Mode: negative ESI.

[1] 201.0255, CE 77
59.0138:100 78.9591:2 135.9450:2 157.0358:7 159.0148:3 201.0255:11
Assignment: Tentative formulas, best first: C5H13O4S2- (59% of fragment height). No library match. RT 9.2 min.

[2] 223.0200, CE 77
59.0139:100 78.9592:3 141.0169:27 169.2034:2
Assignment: Reads as salt cluster ion (C6H9O6Na2-). RT 9.2 min.

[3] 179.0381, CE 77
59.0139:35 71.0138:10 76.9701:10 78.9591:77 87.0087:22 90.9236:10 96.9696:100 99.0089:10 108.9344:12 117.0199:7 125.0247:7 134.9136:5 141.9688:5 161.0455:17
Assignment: Low-mass fragments fit 87.0087 C3H3O3-, 71.0138 C3H3O2-, 59.0139 C2H3O2-. No confident formula. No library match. The spectrum may be mixed. RT 9.2 min.

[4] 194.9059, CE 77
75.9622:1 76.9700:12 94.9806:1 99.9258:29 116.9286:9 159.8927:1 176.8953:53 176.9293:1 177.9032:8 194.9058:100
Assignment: Likely inorganic or metal-containing ion. RT 9.2 min.

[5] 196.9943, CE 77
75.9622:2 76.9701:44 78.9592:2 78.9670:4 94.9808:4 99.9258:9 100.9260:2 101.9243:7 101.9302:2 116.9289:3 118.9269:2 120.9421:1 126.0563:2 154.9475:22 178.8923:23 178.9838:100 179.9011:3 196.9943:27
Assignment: Likely inorganic or metal-containing ion. RT 9.2 min.

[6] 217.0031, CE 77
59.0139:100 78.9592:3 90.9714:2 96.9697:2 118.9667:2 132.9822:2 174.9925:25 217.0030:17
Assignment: Neutral losses: C2H2O to 174.9925. Low-mass fragments fit 59.0139 C2H3O2-. Tentative formulas, best first: C4H11O6P2- (65% of fragment height). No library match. RT 9.2 min.

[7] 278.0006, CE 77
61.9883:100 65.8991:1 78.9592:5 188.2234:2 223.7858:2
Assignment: Tentative formulas, best first: C7H9N3O5PS- (77% of fragment height). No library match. RT 9.2 min.

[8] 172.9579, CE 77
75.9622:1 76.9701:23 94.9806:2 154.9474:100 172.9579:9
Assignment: Likely inorganic or metal-containing ion. RT 9.2 min.

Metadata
Species: Mus musculus
Mass spectrometer: Thermo orbitrap exploris 240
Preparation in this study: Cells extracted with cold methanol containing D8-Phe, chloroform/water partition, 10-kDa filtration of aqueous phase; HILIC (BEH Amide) Vanquish coupled to Orbitrap Exploris 240, negative mode.
Material: differentiated brown adipocytes
Treatment: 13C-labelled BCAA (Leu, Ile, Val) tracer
Time: 6 h
Genotype: MBC knockout
This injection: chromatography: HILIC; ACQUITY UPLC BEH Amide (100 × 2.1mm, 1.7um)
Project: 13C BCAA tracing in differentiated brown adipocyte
